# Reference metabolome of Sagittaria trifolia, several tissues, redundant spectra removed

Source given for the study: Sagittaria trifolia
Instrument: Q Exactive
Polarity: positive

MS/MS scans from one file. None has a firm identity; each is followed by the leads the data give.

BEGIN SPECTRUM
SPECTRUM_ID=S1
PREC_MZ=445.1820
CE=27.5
57.0344;43 C3H5O+, 61.0292;16 C2H5O2+, 69.0343;34 C4H5O+
73.0292;100 C3H5O2+, 85.0290;65 C4H5O2+, 91.0581;8
97.0289;55 C5H5O2+, 115.0393;66 C5H7O3+, 127.0391;19 C6H7O3+
133.0498;17 C5H9O4+, 135.0679;9, 145.0495;40 C6H9O4+
150.0764;10 C5H12NO4+, 152.0706;29 C8H10NO2+, 163.0600;15 C6H11O5+
176.0699;6 C10H10NO2+, 223.0600;7 C11H11O5+, 241.0704;6 C11H13O6+
259.0810;7 C11H15O7+ (loss of C8H14N2O3), 265.1432;8 C15H21O4+ (loss of C4H8N2O6), 295.1034;7 C11H19O9+ (loss of C8H10N2O)
359.0293;7
END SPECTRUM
Tentatively Vicianin, N#CC(OC1OC(COC2OCC(O)C(O)C2O)C(O)C(O)C1O)c1ccccc1 or a related isomer (C19H25NO10, [M+NH4]+).
Possible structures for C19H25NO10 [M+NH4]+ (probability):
- Vicianin, N#CC(OC1OC(COC2OCC(O)C(O)C2O)C(O)C(O)C1O)c1ccccc1 38%
- N#CCc1ccc(OC2OC(COC3OCC(O)C(O)C3O)C(O)C(O)C2O)cc1 (in silico) 4%
- none of these 58%

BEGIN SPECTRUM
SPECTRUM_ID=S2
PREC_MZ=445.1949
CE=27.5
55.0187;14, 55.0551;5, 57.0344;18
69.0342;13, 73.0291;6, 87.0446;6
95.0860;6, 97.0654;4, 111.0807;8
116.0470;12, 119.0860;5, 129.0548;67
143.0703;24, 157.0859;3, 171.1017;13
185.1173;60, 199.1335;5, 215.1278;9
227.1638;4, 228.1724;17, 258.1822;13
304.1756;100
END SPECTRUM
Mass differences fit C2H8NO4P to 304.1756. Small ions: 171.1017 C9H15O3+, 143.0703 C7H11O3+, 129.0548 C6H9O3+, 119.0860 C9H11+, 111.0807 C7H11O+, 95.0860 C7H11+, 87.0446 C4H7O2+. No confident formula. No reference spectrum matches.

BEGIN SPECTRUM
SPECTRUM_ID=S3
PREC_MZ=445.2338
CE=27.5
72.0817;2, 73.0475;4, 86.0972;4 C5H12N+
91.0548;6 C7H7+, 91.0585;5, 117.0340;7 C8H5O+
119.0495;27 C8H7O+, 145.0284;15 C9H5O2+, 147.0441;100 C9H7O2+
148.0480;3, 151.0394;3, 167.0555;3
177.0548;18 C10H9O3+, 179.0705;2, 197.0809;5 C10H13O4+
249.1608;2, 253.1001;2, 301.1199;6
343.1179;27 C19H19O6+ (loss of C5H14N2), 359.0287;7, 383.1623;4
445.2330;15 precursor
END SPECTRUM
Tentative composition C24H33N2O6+.
